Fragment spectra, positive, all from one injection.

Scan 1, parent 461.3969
data = [(151.1103,999,"C10H15O+"),(461.3969,172,"C30H53O3+ (precursor)"),(152.1152,124),(169.1211,77,"C10H17O2+"),(133.1001,62,"C10H13+"),(165.0895,60,"C10H13O2+"),(109.0996,45,"C8H13+"),(95.0499,43,"C6H7O+"),(95.0861,41,"C7H11+"),(147.0802,39),(321.3126,37),(149.0944,34),(293.2817,32),(443.3839,32),(123.1148,30)]
Interpretation: Tentative composition C30H53O3+. Retention time: 16.4 min.

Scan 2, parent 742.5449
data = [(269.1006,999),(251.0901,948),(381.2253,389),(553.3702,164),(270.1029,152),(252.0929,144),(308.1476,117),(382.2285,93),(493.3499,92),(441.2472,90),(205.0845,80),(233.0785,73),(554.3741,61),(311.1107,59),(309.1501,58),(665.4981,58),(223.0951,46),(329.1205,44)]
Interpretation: Tentative composition C41H77NO8P+. A better scan would help confirm this. Retention time: 16.4 min.

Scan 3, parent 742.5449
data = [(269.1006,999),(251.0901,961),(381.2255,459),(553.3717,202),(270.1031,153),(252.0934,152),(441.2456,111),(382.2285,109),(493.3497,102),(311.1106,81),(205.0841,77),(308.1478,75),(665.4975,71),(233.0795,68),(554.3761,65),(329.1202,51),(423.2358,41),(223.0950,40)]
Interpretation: Tentative composition C41H77NO8P+. A better scan would help confirm this. Retention time: 16.5 min.

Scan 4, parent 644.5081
data = [(213.0747,999,"C10H13O5+"),(211.0588,394,"C10H11O5+"),(231.0844,333,"C10H15O6+"),(343.2089,249),(455.3347,145,"C26H47O6+"),(214.0775,114),(195.0646,76,"C10H11O4+"),(212.0620,60),(193.0480,56,"C10H9O4+"),(253.0686,46,"C12H13O6+"),(344.2112,45),(456.3379,44),(383.2044,41),(232.0875,36),(149.0589,33),(167.0685,31),(325.1980,31)]
Interpretation: C36H70NO8+; most likely C36H66O8 as [M+NH4]+. No structure assigned. Retention time: 16.5 min.

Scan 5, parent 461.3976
data = [(149.0952,999,"C10H13O+"),(121.1009,383,"C9H13+"),(151.1105,380,"C10H15O+"),(177.1250,284),(167.1058,277,"C10H15O2+"),(107.0489,246,"C7H7O+"),(93.0706,224,"C7H9+"),(461.3958,130,"C30H53O3+ (precursor)"),(165.0894,129,"C10H13O2+"),(107.0860,115,"C8H11+"),(150.0989,100),(151.0746,85,"C9H11O2+"),(79.0557,85,"C6H7+"),(443.3881,72,"C30H51O2+ (H2O lost)"),(95.0864,71,"C7H11+"),(152.1153,60),(109.1009,59,"C8H13+"),(147.0817,55,"C10H11O+")]
Interpretation: C30H53O3+; most likely C30H52O3 as [M+H]+. No structure assigned. Retention time: 16.5 min.

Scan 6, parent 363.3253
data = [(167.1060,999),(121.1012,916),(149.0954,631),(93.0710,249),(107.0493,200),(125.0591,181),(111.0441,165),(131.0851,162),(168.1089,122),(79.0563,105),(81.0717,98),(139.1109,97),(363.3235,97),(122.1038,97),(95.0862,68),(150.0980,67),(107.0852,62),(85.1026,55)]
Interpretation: Ranked ion formulas (unconfirmed): C24H43O2+ 0.68. Under C24H43O2+: peaks explained: 167.1060 C10H15O2+, 149.0954 C10H13O+, 139.1109 C9H15O+, 131.0851 C10H11+, 125.0591 C7H9O2+, 121.1012 C9H13+, 111.0441 C6H7O2+, 107.0852 C8H11+, 107.0493 C7H7O+, 95.0862 C7H11+, 93.0710 C7H9+, 85.1026 C6H13+. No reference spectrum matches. Retention time: 16.6 min.

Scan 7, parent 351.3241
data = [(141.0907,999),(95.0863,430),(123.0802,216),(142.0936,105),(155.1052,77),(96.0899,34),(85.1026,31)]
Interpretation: Ranked ion formulas (unconfirmed): C23H43O2+ 0.80. Under C23H43O2+: assigned ions: 155.1052 C9H15O2+, 141.0907 C8H13O2+, 123.0802 C8H11O+, 95.0863 C7H11+. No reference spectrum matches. Retention time: 16.6 min.

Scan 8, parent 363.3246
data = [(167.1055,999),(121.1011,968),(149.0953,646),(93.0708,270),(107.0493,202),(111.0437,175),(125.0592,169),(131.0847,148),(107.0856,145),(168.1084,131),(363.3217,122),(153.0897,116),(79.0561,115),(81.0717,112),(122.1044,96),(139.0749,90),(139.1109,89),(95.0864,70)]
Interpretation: Ranked ion formulas (unconfirmed): C24H43O2+ 0.67. Under C24H43O2+: peaks explained: 167.1055 C10H15O2+, 153.0897 C9H13O2+, 149.0953 C10H13O+, 139.1109 C9H15O+, 139.0749 C8H11O2+, 131.0847 C10H11+, 125.0592 C7H9O2+, 121.1011 C9H13+, 111.0437 C6H7O2+, 107.0856 C8H11+, 107.0493 C7H7O+, 95.0864 C7H11+, 93.0708 C7H9+. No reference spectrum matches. Retention time: 16.6 min.

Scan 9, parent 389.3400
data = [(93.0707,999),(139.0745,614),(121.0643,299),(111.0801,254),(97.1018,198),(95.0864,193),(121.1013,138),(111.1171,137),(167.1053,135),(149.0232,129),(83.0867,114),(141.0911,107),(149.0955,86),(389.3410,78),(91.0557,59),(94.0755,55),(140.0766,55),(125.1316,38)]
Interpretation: Ranked ion formulas (unconfirmed): C26H45O2+ 0.72. Under C26H45O2+: fragments: 167.1053 C10H15O2+, 149.0955 C10H13O+, 141.0911 C8H13O2+, 139.0745 C8H11O2+, 121.1013 C9H13+, 121.0643 C8H9O+, 111.1171 C8H15+, 111.0801 C7H11O+, 97.1018 C7H13+, 95.0864 C7H11+, 93.0707 C7H9+, 91.0557 C7H7+, 83.0867 C6H11+. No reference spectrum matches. Retention time: 16.6 min.

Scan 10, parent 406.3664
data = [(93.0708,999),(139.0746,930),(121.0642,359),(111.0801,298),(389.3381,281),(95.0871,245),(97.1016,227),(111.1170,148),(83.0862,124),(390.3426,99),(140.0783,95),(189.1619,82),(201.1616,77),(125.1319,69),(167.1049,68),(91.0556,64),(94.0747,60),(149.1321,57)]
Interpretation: Mass differences fit NH3 to 389.3381. Ranked ion formulas (unconfirmed): C26H48NO2+ 0.88. Under C26H48NO2+: peaks explained: 389.3381 C26H45O2+, 201.1616 C15H21+, 189.1619 C14H21+, 167.1049 C10H15O2+, 149.1321 C11H17+, 139.0746 C8H11O2+, 125.1319 C9H17+, 121.0642 C8H9O+, 111.1170 C8H15+, 111.0801 C7H11O+, 97.1016 C7H13+, 95.0871 C7H11+, 93.0708 C7H9+, 91.0556 C7H7+, 83.0862 C6H11+. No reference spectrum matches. Retention time: 16.6 min.

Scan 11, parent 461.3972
data = [(149.0950,999,"C10H13O+"),(107.0488,511,"C7H7O+"),(167.1054,320,"C10H15O2+"),(121.1007,235,"C9H13+"),(177.1249,159),(150.0980,143),(151.1101,117,"C10H15O+"),(443.3897,66,"C30H51O2+ (H2O lost)"),(95.0861,53,"C7H11+"),(93.0718,52),(121.0646,43,"C8H9O+"),(79.0572,40),(108.0528,37),(97.1025,36),(163.0742,35),(125.0578,35),(461.4002,35,"C30H53O3+ (precursor)"),(109.1012,34)]
Interpretation: C30H53O3+; most likely C30H52O3 as [M+H]+. No structure assigned. Retention time: 16.6 min.

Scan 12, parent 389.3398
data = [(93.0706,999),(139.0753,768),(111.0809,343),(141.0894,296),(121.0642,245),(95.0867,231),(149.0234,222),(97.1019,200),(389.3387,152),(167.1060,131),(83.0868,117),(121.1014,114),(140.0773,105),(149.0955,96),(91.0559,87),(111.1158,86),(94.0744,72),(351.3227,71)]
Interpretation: Ranked ion formulas (unconfirmed): C26H45O2+ 0.66. Under C26H45O2+: assigned ions: 351.3227 C23H43O2+, 167.1060 C10H15O2+, 149.0955 C10H13O+, 141.0894 C8H13O2+, 139.0753 C8H11O2+, 121.1014 C9H13+, 121.0642 C8H9O+, 111.1158 C8H15+, 111.0809 C7H11O+, 97.1019 C7H13+, 95.0867 C7H11+, 93.0706 C7H9+, 91.0559 C7H7+, 83.0868 C6H11+. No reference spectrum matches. Retention time: 16.6 min.

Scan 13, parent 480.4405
data = [(167.1054,999,"C10H15O2+"),(121.1009,559,"C9H13+"),(445.4015,499,"C30H53O2+ (H2O + NH3 lost)"),(149.0951,346,"C10H13O+"),(463.4132,216,"C30H55O3+ (NH3 lost)"),(446.4050,163),(417.4062,123,"C29H53O+ (CH5NO2 lost)"),(168.1083,120),(464.4171,84),(93.0706,71,"C7H9+"),(425.3757,68),(125.0591,63,"C7H9O2+"),(122.1041,61),(169.1199,52),(95.0865,48,"C7H11+"),(123.1157,48,"C9H15+"),(151.1111,45,"C10H15O+"),(81.0715,45,"C6H9+")]
Interpretation: C30H58NO3+; most likely C30H54O3 as [M+NH4]+. No structure assigned. Retention time: 16.6 min.

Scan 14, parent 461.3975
data = [(149.0954,999,"C10H13O+"),(107.0497,308,"C7H7O+"),(167.1058,213,"C10H15O2+"),(121.1008,142,"C9H13+"),(177.1254,121,"C12H17O+"),(150.0988,115),(443.3871,35),(151.1117,32),(93.0712,31)]
Interpretation: C30H53O3+; most likely C30H52O3 as [M+H]+. No structure assigned. Retention time: 16.6 min.

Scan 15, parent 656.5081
data = [(225.0749,999,"C11H13O5+"),(467.3358,190,"C27H47O6+"),(226.0774,120),(337.1996,64,"C19H29O5+"),(197.0795,61,"C10H13O4+"),(468.3379,56),(179.0688,44,"C10H11O3+"),(355.2094,36),(207.0637,32)]
Interpretation: C37H70NO8+; most likely C37H66O8 as [M+NH4]+. No structure assigned. A better scan would help confirm this. Retention time: 16.7 min.

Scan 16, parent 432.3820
data = [(141.0908,999,"C8H13O2+"),(123.0800,670,"C8H11O+"),(415.3547,408,"C28H47O2+ (NH3 lost)"),(95.0863,391,"C7H11+"),(275.2715,225,"C20H35+"),(109.1013,159,"C8H13+"),(416.3593,147),(123.1168,115,"C9H15+"),(142.0927,89),(137.1314,87,"C10H17+"),(81.0717,84),(135.1166,81,"C10H15+"),(149.1324,68,"C11H17+"),(163.1469,62,"C12H19+"),(276.2748,58),(93.0711,56,"C7H9+"),(177.1630,52,"C13H21+"),(97.1014,46,"C7H13+")]
Interpretation: C28H50NO2+; most likely C28H46O2 as [M+NH4]+. No structure assigned. Retention time: 16.7 min.

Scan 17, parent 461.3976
data = [(149.0956,999,"C10H13O+"),(107.0495,534,"C7H7O+"),(167.1056,218,"C10H15O2+"),(121.1007,156,"C9H13+"),(150.0985,130),(443.3864,47,"C30H51O2+ (H2O lost)"),(108.0531,36),(347.2922,30)]
Interpretation: C30H53O3+; most likely C30H52O3 as [M+H]+. No structure assigned. Retention time: 16.7 min.

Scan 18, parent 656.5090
data = [(225.0760,999,"C11H13O5+"),(467.3359,178,"C27H47O6+"),(226.0781,105),(337.1992,55,"C19H29O5+"),(197.0797,50,"C10H13O4+"),(468.3386,49),(179.0693,39),(355.2101,31)]
Interpretation: C37H70NO8+; most likely C37H66O8 as [M+NH4]+. No structure assigned. A better scan would help confirm this. Retention time: 16.7 min.

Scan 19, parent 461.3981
data = [(149.0955,999,"C10H13O+"),(107.0497,661,"C7H7O+"),(167.1056,234,"C10H15O2+"),(121.1007,163,"C9H13+"),(150.0984,123),(443.3859,56,"C30H51O2+ (H2O lost)"),(108.0527,50),(347.2915,40,"C23H39O2+"),(168.1096,32),(415.3907,31)]
Interpretation: C30H53O3+; most likely C30H52O3 as [M+H]+. No structure assigned. Retention time: 16.7 min.

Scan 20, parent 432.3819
data = [(141.0904,999,"C8H13O2+"),(123.0800,606,"C8H11O+"),(95.0863,419,"C7H11+"),(415.3568,407,"C28H47O2+ (NH3 lost)"),(275.2701,230,"C20H35+"),(123.1162,138,"C9H15+"),(109.1013,137,"C8H13+"),(416.3572,104),(142.0934,88),(81.0715,84,"C6H9+"),(93.0704,80,"C7H9+"),(135.1154,76,"C10H15+"),(137.1327,73,"C10H17+"),(151.1459,66),(124.0826,64),(97.1019,62,"C7H13+"),(149.1329,55,"C11H17+"),(121.0998,55,"C9H13+")]
Interpretation: C28H50NO2+; most likely C28H46O2 as [M+NH4]+. No structure assigned. Retention time: 16.7 min.

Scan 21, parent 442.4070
data = [(425.3805,999,"C30H49O+ (NH3 lost)"),(407.3679,518,"C30H47+ (H2O + NH3 lost)"),(426.3820,487),(408.3701,130),(299.2720,129,"C22H35+"),(163.1473,120,"C12H19+"),(231.2094,105,"C17H27+"),(177.1630,105,"C13H21+"),(205.1937,74,"C15H25+"),(245.2251,71,"C18H29+"),(203.1786,66,"C15H23+"),(427.3838,64),(217.1935,54,"C16H25+"),(191.1780,41,"C14H23+"),(175.1474,38),(189.1622,33),(300.2747,32),(207.1727,30)]
Interpretation: Tentative composition C30H52NO+. Another ion of the same compound would help confirm this. Retention time: 16.7 min.

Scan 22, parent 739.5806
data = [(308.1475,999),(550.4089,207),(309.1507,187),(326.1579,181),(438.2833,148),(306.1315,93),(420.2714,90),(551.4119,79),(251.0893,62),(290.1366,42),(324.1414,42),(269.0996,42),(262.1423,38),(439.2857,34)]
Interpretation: Ranked ion formulas (unconfirmed): C42H79N2O8+ 0.23. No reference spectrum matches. Retention time: 16.7 min.

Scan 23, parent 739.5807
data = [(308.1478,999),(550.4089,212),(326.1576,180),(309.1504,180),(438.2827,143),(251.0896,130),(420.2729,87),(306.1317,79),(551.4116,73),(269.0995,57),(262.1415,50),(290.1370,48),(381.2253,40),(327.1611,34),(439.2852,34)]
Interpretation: Ranked ion formulas (unconfirmed): C42H79N2O8+ 0.21. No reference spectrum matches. Retention time: 16.8 min.

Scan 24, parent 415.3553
data = [(93.0703,999,"C7H9+"),(167.1044,865,"C10H15O2+"),(149.0955,813,"C10H13O+"),(121.1003,741,"C9H13+"),(95.0848,579,"C7H11+"),(415.3533,530,"C28H47O2+ (precursor)"),(121.0647,504,"C8H9O+"),(120.0432,359),(97.1015,349,"C7H13+"),(111.1171,336,"C8H15+"),(139.0737,333,"C8H11O2+"),(123.1162,318,"C9H15+"),(109.1018,262,"C8H13+"),(387.3595,249,"C27H47O+ (CO lost)"),(413.4037,245),(107.0500,215,"C7H7O+"),(83.0857,213,"C6H11+"),(137.1316,212,"C10H17+")]
Interpretation: Tentative composition C28H47O2+. Retention time: 16.8 min.

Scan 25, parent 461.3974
data = [(149.0951,999,"C10H13O+"),(107.0495,410,"C7H7O+"),(167.1057,196,"C10H15O2+"),(150.0977,106),(295.2993,90,"C20H39O+"),(121.1000,89,"C9H13+"),(443.3870,55,"C30H51O2+ (H2O lost)"),(108.0517,46)]
Interpretation: C30H53O3+; most likely C30H52O3 as [M+H]+. No structure assigned. Retention time: 16.9 min.

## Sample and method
Source: Euphorbia milii
Acquired on: Maxis II q-TOF
Preparation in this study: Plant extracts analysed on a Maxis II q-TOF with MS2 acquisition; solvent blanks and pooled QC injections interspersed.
Material: stem
Title: Various plant parts
Keywords: Euphorbia, LC-MS
Accession: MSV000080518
